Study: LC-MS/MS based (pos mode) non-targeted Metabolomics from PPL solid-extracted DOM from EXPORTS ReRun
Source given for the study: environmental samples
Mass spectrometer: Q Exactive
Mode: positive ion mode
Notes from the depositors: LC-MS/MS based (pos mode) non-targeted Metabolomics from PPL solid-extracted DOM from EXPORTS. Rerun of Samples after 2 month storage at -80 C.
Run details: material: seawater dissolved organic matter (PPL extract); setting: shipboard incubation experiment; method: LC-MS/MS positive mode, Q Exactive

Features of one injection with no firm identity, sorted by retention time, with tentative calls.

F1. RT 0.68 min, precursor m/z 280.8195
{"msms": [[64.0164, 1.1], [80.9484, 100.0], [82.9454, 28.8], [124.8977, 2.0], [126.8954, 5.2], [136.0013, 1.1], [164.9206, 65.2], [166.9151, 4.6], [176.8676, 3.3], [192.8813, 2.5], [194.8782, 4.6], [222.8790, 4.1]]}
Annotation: Reads as inorganic or metal-containing ion. (p = 0.80)

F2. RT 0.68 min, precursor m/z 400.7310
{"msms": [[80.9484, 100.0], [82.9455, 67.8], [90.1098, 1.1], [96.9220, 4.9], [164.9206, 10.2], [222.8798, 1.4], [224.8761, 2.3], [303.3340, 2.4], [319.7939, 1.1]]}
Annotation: Reads as inorganic or metal-containing ion. (p = 0.80)

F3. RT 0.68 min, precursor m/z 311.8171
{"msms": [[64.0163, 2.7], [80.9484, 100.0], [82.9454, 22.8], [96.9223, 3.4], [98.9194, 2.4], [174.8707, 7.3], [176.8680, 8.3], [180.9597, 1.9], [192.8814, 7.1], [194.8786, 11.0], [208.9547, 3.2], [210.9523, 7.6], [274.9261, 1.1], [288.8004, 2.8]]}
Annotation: Reads as inorganic or metal-containing ion. (p = 0.80)

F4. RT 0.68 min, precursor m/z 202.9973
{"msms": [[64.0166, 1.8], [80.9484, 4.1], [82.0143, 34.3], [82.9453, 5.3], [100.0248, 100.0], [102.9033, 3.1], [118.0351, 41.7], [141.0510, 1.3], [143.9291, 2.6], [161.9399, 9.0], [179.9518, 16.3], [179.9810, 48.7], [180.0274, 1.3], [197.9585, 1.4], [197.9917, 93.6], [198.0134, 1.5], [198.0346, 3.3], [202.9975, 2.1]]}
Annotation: Probably not a sample metabolite as such: magnesium adduct ion, MgC4H7N2O4S+. (p = 0.50)

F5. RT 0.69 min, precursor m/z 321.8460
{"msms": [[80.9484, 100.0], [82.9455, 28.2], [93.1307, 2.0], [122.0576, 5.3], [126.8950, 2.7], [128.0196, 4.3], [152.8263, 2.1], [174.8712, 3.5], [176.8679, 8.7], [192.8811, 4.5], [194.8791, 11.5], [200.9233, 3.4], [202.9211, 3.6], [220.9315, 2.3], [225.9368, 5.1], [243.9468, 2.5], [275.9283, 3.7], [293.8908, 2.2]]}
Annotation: Reads as inorganic or metal-containing ion. (p = 0.80)

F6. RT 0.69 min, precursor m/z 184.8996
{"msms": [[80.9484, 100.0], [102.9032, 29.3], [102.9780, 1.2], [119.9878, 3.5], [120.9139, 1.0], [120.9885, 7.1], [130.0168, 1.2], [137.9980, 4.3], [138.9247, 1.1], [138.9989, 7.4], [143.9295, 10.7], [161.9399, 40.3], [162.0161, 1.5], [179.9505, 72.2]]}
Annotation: Reads as inorganic or metal-containing ion. (p = 0.80)

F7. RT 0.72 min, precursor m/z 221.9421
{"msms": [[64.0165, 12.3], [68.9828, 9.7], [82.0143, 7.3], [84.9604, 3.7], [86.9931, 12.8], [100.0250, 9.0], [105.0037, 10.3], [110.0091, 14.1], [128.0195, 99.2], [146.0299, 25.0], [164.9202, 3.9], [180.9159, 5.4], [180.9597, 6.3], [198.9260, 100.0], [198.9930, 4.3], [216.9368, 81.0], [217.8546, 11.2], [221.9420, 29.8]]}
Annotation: Reads as metal adduct ion. (p = 0.58)

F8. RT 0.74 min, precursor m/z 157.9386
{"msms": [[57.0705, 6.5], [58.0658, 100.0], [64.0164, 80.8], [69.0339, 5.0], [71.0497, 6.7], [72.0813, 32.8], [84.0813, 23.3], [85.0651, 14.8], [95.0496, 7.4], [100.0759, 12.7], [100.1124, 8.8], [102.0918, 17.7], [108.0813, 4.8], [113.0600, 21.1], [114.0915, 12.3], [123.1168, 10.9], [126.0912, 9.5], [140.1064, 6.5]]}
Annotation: Unknown.

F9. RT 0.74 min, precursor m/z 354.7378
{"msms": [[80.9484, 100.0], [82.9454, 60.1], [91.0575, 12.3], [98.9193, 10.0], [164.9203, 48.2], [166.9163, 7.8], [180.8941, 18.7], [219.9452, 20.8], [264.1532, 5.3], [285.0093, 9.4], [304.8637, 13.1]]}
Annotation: Reads as inorganic or metal-containing ion. (p = 0.80)

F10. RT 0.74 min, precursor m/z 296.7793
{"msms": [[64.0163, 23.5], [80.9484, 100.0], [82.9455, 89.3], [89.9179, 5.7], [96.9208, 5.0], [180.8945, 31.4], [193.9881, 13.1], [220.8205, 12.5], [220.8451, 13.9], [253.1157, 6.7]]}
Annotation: Reads as inorganic or metal-containing ion. (p = 0.80)

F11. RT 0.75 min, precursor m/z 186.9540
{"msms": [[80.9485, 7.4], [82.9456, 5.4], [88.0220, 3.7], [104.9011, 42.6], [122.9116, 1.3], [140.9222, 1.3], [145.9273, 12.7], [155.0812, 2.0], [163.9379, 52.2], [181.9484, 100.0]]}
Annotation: Reads as inorganic or metal-containing ion. (p = 0.80)

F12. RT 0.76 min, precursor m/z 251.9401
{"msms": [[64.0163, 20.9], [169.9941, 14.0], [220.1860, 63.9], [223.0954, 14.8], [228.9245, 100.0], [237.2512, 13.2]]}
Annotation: Reads as inorganic or metal-containing ion. This scan alone may not settle the call. (p = 0.78)

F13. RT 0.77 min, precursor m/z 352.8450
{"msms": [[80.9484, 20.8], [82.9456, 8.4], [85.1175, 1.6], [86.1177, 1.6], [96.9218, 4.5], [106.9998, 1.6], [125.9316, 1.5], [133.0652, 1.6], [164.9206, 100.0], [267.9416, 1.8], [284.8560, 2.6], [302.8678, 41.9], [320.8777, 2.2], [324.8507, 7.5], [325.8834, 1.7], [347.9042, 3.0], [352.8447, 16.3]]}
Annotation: Reads as inorganic or metal-containing ion. (p = 0.80)

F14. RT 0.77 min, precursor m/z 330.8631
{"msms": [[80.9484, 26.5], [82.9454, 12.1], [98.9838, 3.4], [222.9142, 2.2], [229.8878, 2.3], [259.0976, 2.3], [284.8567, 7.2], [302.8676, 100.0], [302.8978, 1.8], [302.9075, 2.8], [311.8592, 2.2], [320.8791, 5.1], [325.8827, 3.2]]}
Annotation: Reads as inorganic or metal-containing ion. (p = 0.80)

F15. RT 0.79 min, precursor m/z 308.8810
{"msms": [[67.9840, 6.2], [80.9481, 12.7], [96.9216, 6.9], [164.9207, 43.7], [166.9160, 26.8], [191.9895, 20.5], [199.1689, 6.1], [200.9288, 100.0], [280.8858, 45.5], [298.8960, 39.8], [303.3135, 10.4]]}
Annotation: Reads as inorganic or metal-containing ion. (p = 0.80)

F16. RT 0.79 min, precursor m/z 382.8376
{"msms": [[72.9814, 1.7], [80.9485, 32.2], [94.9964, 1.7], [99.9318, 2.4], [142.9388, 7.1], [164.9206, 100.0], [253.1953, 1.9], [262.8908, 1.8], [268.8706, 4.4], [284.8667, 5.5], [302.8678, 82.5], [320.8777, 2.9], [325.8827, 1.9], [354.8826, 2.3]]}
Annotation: Reads as inorganic or metal-containing ion. (p = 0.80)

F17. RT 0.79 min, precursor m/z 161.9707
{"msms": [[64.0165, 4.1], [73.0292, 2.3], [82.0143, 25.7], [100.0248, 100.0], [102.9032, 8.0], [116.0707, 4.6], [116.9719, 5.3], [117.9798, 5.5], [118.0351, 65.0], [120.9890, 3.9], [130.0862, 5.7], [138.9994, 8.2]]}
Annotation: Mass differences fit SO3 to 82.0143.

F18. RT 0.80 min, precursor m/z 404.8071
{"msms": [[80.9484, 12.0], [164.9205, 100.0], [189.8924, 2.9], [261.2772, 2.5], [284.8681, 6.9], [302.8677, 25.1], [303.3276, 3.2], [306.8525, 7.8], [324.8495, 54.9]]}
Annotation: Reads as inorganic or metal-containing ion. (p = 0.80)

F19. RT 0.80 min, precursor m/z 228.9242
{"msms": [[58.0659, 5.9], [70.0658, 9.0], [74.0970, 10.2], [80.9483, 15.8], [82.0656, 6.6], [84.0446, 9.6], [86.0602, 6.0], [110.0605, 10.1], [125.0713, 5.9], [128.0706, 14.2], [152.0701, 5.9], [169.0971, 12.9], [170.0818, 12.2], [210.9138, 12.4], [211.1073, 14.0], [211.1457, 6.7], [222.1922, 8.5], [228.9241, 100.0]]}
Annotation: Reads as inorganic or metal-containing ion. This scan alone may not settle the call. (p = 0.78)

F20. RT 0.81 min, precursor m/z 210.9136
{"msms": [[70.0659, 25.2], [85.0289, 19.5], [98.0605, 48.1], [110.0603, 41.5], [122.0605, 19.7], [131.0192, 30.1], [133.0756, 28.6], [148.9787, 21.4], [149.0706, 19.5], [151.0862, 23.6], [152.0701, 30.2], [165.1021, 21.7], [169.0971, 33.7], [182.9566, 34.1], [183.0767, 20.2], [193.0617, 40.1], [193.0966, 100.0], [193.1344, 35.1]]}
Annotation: Not annotated.

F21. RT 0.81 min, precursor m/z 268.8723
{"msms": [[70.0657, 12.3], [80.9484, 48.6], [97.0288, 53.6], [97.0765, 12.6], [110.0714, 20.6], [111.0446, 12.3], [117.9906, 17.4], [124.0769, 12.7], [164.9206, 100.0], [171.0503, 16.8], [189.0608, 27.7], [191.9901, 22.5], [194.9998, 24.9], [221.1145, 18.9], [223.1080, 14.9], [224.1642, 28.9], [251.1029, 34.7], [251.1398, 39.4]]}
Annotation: Reads as inorganic or metal-containing ion. This scan alone may not settle the call. (p = 0.78)

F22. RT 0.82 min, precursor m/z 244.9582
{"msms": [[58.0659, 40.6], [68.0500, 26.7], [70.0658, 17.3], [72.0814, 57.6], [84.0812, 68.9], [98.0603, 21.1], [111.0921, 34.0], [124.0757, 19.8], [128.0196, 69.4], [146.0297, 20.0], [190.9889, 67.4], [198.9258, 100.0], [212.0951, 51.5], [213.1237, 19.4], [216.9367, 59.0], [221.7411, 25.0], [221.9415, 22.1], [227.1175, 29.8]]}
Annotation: Reads as inorganic or metal-containing ion. This scan alone may not settle the call. (p = 0.78)

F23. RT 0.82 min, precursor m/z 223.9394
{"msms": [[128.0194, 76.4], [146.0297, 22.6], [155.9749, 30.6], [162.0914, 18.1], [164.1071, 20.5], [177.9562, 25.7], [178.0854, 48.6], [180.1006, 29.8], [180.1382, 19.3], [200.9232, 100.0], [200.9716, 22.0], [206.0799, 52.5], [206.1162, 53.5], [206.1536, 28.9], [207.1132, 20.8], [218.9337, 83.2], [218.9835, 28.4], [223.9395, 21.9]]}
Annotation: No annotation.

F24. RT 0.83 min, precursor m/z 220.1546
{"msms": [[60.0452, 13.4, "C2H6NO+"], [60.0815, 40.6, "C3H10N+"], [64.0164, 17.1], [83.0496, 15.8, "C5H7O+"], [85.0289, 45.6, "C4H5O2+"], [88.0763, 29.7, "C4H10NO+"], [98.0969, 17.4, "C6H12N+"], [99.0445, 17.9, "C5H7O2+"], [101.0602, 17.2, "C5H9O2+"], [112.0759, 52.0, "C6H10NO+"], [113.0599, 13.5, "C6H9O2+"], [114.0916, 15.4, "C6H12NO+"], [126.0915, 17.9, "C7H12NO+ (loss of C3H10O3)"], [156.1021, 29.3, "C8H14NO2+ (loss of C2H8O2)"], [188.1280, 42.9, "C9H18NO3+ (loss of CH4O)"], [197.9910, 14.3], [202.1239, 13.2], [220.1532, 100.0, "precursor"]]}
Annotation: Likely formula C10H21NO4 ([M+H]+, ion C10H22NO4+). (p = 0.79)

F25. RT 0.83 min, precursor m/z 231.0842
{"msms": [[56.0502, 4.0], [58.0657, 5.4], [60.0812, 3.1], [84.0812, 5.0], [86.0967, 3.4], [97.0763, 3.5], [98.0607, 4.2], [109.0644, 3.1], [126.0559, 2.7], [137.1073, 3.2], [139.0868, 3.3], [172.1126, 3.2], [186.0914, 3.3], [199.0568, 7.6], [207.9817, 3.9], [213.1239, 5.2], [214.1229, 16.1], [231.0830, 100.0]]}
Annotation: By mass alone: 139.0868 C7H11N2O+, 98.0607 C5H8NO+, 97.0763 C5H9N2+, 84.0812 C5H10N+, 60.0812 C3H10N+, 58.0657 C3H8N+.
